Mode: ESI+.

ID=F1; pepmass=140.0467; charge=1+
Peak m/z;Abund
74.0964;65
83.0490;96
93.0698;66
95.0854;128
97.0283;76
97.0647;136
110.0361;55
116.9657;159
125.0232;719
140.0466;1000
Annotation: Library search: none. No confident formula. Small ions: 125.0232 C6H5O3+, 97.0283 C5H5O2+, 83.0490 C5H7O+. Retention 3.2 min.

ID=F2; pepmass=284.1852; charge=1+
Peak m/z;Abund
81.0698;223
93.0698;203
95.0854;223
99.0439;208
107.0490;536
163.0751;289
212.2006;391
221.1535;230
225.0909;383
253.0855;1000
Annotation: Ion formula probably C15H26NO4+. Estimated probability 0.83. Retention 4.6 min.

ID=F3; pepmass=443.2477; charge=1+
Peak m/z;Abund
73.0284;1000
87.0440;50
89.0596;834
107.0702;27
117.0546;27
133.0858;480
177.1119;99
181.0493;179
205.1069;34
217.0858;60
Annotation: C19H39O11+; most likely C19H38O11 as [M+H]+. No structure assigned. Estimated probability 0.75. Retention 3.3 min.
Chance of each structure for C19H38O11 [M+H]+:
  0.17 O=COCCOCCOCCOCCOCCOCCOCCOCCOCCO (in silico)
  0.05 O=C(O)CCOCCOCCOCCOCCOCCOCCOCCOCCO
  0.78 none of these

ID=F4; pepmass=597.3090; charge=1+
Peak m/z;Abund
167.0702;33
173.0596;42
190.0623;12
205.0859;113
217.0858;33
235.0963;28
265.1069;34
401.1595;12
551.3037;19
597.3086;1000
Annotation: C25H50NaO14+; most likely C25H50O14 as [M+Na]+. No structure assigned. Likely class: Carboxylic acids and derivatives. Another ion of the same compound would help confirm this. Estimated probability 0.87. Retention 3.5 min.

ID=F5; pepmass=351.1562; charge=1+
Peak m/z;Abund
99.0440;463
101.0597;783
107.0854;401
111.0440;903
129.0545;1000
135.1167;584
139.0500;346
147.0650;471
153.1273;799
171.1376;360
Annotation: Ion formula probably C20H24NaO4+. Estimated probability 0.52. Retention 5.4 min.

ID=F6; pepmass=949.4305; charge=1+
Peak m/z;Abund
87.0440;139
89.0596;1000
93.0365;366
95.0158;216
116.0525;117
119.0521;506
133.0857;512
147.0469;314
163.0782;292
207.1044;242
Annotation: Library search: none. No confident formula. Small ions: 133.0857 C6H13O3+, 89.0596 C4H9O2+, 87.0440 C4H7O2+. Possible markers: 133.0857 (polyethylene glycol unit), 89.0596 (polyethylene glycol unit). Retention 8.8 min.

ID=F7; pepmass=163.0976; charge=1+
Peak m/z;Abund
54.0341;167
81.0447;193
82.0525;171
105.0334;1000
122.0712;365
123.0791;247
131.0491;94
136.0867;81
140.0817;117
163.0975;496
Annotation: Composition C8H11N4+; not identified further. Estimated probability 0.97. Retention 8.9 min.

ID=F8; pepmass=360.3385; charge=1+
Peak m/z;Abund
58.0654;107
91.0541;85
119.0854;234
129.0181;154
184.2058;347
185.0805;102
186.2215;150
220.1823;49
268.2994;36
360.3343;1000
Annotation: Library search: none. No confident formula. Small ions: 129.0181 C5H5O4+, 119.0854 C9H11+, 91.0541 C7H7+, 58.0654 C3H8N+. Possible markers: 91.0541 (benzyl or tropylium). Retention 7.5 min.

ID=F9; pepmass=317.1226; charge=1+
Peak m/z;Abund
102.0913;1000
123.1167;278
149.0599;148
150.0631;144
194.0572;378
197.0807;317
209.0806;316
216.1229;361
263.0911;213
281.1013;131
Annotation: C14H21O8+; most likely C14H20O8 as [M+H]+. No structure assigned. Estimated probability 0.94. Retention 1.4 min.

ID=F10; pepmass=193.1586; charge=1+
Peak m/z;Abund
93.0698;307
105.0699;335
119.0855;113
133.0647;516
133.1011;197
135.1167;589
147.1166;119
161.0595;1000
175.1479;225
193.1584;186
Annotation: C13H21O+; most likely C13H20O as [M+H]+. No structure assigned. Estimated probability 0.75. Retention 5.3 min.
Chance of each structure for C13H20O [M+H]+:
  0.05 Ionone, CC(=O)C=CC1C(C)=CCCC1(C)C
  0.05 1-(3-methyl-6-prop-1-en-2-ylcyclohex-2-en-1-yl)propan-2-one, C=C(C)C1CCC(C)=CC1CC(C)=O
  0.04 pseudoionone, CC(=O)C=CC=C(C)CCC=C(C)C
  0.86 none of these

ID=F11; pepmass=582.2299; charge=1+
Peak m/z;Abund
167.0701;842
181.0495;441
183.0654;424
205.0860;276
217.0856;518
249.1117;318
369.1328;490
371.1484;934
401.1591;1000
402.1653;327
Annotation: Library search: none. Candidate ion formulas, none certain: C29H37NNaO10+ 0.11. Retention 3.1 min.

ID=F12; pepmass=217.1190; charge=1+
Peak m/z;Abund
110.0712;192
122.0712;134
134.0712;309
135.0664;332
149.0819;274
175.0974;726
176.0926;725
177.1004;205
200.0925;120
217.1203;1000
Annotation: Ion formula probably C10H13N6+. Estimated probability 0.74. Retention 9.6 min.

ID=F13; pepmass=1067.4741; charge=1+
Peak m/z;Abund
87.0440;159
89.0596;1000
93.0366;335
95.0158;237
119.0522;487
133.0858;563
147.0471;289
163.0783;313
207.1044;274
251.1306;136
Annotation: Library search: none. No confident formula. Small ions: 133.0858 C6H13O3+, 89.0596 C4H9O2+, 87.0440 C4H7O2+. Possible markers: 133.0858 (polyethylene glycol unit), 89.0596 (polyethylene glycol unit). Retention 9.4 min.

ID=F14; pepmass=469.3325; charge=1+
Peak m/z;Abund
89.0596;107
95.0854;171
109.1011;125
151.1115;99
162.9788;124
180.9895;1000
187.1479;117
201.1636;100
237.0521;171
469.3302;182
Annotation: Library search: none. No confident formula. Small ions: 151.1115 C10H15O+, 109.1011 C8H13+, 95.0854 C7H11+, 89.0596 C4H9O2+. Retention 7.5 min.

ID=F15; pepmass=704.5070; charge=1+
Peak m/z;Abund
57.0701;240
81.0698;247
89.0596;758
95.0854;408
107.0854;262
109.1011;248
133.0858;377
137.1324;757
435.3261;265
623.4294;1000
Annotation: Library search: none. No confident formula. Small ions: 137.1324 C10H17+, 133.0858 C6H13O3+, 109.1011 C8H13+, 107.0854 C8H11+, 95.0854 C7H11+, 89.0596 C4H9O2+, 81.0698 C6H9+, 57.0701 C4H9+. Possible markers: 133.0858 (polyethylene glycol unit), 89.0596 (polyethylene glycol unit). Retention 7.5 min.

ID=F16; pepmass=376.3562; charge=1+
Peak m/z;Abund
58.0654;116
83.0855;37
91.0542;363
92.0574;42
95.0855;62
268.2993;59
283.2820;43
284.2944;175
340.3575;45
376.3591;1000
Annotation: C25H46NO+; most likely C25H46NO as [M]+. No structure assigned. Likely class: Benzene and substituted derivatives. Estimated probability 0.77. Retention 6.3 min.
Chance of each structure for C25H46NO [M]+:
  0.13 C[N+](C)(CCCCCCCCCCCCCCCCO)Cc1ccccc1 (in silico)
  0.07 benzyl-(2-hydroxyhexadecyl)-dimethylazanium, CCCCCCCCCCCCCCC(O)C[N+](C)(C)Cc1ccccc1
  0.80 none of these

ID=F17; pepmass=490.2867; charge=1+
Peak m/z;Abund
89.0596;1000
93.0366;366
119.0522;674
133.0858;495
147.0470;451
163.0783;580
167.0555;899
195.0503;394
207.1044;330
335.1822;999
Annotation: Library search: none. No confident formula. Small ions: 133.0858 C6H13O3+, 89.0596 C4H9O2+. Possible markers: 133.0858 (polyethylene glycol unit), 89.0596 (polyethylene glycol unit). Retention 4.9 min.

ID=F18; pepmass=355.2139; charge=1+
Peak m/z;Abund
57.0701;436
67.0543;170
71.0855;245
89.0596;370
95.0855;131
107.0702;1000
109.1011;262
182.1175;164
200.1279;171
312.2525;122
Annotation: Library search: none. No confident formula. Small ions: 109.1011 C8H13+, 107.0702 C4H11O3+, 95.0855 C7H11+, 89.0596 C4H9O2+, 71.0855 C5H11+, 67.0543 C5H7+, 57.0701 C4H9+. Possible markers: 89.0596 (polyethylene glycol unit). Retention 6.6 min.

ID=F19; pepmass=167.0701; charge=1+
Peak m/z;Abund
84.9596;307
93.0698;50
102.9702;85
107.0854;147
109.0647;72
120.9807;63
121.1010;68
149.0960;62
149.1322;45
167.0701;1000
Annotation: Composition C9H11O3+; not identified further. Retention 4.8 min.

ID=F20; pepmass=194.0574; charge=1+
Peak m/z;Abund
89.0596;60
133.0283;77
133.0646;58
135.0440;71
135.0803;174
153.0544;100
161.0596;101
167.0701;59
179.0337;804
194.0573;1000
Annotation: Reads as calcium adduct ion (CaC4H14N2O4+). Estimated probability 0.63. Retention 2.3 min.

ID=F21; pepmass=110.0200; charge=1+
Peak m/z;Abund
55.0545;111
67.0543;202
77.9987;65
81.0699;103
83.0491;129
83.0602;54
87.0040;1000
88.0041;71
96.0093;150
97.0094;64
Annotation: Reads as magnesium adduct ion (MgC2H4N3O+). This scan alone may not settle the call. Estimated probability 0.89. Retention 1.9 min.

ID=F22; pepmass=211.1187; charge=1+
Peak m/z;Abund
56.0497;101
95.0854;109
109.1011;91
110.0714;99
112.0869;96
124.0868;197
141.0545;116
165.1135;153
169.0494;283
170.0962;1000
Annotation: Ion formula probably C9H15N4O2+. This scan alone may not settle the call. Some main peaks are unassigned, so the spectrum may be mixed. Retention 9.9 min.

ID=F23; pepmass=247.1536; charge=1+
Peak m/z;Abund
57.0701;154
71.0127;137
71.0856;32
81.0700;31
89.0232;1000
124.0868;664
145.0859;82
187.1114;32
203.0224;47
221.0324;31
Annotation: Tentatively dibutyl (s)-malate, CCCCOC(=O)CC(O)C(=O)OCCCC (C12H22O5, [M+H]+). Estimated probability 0.65. Retention 5.4 min.
Chance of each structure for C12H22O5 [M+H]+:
  0.65 dibutyl (s)-malate, CCCCOC(=O)CC(O)C(=O)OCCCC
  0.35 none of these

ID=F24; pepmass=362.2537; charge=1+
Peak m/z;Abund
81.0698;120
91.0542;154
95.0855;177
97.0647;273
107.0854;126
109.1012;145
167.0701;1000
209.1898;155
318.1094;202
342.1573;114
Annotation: Ion formula probably C18H36NO6+. Another ion of the same compound would help confirm this. Estimated probability 0.79. Retention 5.1 min.

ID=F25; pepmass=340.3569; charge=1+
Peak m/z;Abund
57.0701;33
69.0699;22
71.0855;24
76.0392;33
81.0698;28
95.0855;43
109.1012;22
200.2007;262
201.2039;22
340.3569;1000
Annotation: C22H46NO+; most likely C22H46NO as [M]+. No structure assigned. Estimated probability 0.80. Retention 7.1 min.
Chance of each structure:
  0.20 CCCCCCCCCC[N+](C)(C)CCCCCCCCC(C)=O as [M]+ (in silico)
  0.08 N-decyldodecanamide, CCCCCCCCCCCC(=O)NCCCCCCCCCC as [M+H]+
  0.72 none of these

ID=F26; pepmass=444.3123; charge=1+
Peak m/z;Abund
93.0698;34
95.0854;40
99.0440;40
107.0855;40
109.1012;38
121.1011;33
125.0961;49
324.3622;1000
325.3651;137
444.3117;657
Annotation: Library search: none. Candidate ion formulas, none certain: C24H46NO4S+ 0.68. Top candidate: [M+H]+ of C24H45NO4S. Retention 5.6 min.

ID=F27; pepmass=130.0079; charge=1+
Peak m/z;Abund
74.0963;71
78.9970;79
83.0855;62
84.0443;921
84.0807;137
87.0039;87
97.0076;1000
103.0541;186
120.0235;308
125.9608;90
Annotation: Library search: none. No confident formula. Retention 2.5 min.

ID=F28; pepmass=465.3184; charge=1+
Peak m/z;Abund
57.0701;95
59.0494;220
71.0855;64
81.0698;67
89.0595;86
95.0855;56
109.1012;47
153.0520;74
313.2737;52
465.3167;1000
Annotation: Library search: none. Candidate ion formulas, none certain: C25H46NaO6+ 0.13. Small ions: 109.1012 C8H13+, 95.0855 C7H11+, 89.0595 C4H9O2+, 81.0698 C6H9+, 71.0855 C5H11+, 59.0494 C3H7O+, 57.0701 C4H9+. Possible markers: 89.0595 (polyethylene glycol unit). Retention 8.6 min.

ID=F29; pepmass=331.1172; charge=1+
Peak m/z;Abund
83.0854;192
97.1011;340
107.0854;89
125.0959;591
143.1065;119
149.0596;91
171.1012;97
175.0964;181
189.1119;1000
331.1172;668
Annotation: C18H19O6+; most likely C18H18O6 as [M+H]+. No structure assigned. Retention 5.3 min.

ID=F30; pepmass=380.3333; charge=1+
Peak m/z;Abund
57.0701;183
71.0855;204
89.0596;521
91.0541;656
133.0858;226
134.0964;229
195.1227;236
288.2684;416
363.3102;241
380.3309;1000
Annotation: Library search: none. No confident formula. Small ions: 134.0964 C9H12N+, 133.0858 C6H13O3+, 91.0541 C7H7+, 89.0596 C4H9O2+, 71.0855 C5H11+, 57.0701 C4H9+. Possible markers: 133.0858 (polyethylene glycol unit), 91.0541 (benzyl or tropylium), 89.0596 (polyethylene glycol unit). Retention 7.1 min.

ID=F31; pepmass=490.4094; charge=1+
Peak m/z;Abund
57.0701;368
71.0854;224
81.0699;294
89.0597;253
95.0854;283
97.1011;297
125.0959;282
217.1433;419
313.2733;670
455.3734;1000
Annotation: Ion formula probably C27H56NO6+. Retention 8.7 min.

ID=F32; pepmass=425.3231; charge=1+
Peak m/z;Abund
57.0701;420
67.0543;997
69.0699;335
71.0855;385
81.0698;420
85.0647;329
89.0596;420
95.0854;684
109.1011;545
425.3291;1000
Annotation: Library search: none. No confident formula. Small ions: 109.1011 C8H13+, 95.0854 C7H11+, 89.0596 C4H9O2+, 81.0698 C6H9+, 71.0855 C5H11+, 69.0699 C5H9+, 67.0543 C5H7+, 57.0701 C4H9+. Possible markers: 89.0596 (polyethylene glycol unit). Retention 8.6 min.

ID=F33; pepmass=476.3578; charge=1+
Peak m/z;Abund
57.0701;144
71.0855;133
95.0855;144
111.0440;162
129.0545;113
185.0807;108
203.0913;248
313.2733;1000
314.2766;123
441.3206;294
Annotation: Ion formula probably C25H50NO7+. Retention 8.1 min.

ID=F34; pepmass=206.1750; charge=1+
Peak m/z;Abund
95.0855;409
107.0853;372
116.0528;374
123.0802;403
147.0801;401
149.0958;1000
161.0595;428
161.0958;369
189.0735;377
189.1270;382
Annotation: Ion formula probably C10H24NO3+. Another ion of the same compound would help confirm this. Some main peaks are unassigned, so the spectrum may be mixed. Retention 0.8 min.

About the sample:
Source given for the study: built environment
Instrument: Q Exactive
Surface location: water_fountain
Material: plastic surface swab
Extract: 50% ethanol
Setting: research building
Method: C18 positive ESI Q Exactive Plus
Title: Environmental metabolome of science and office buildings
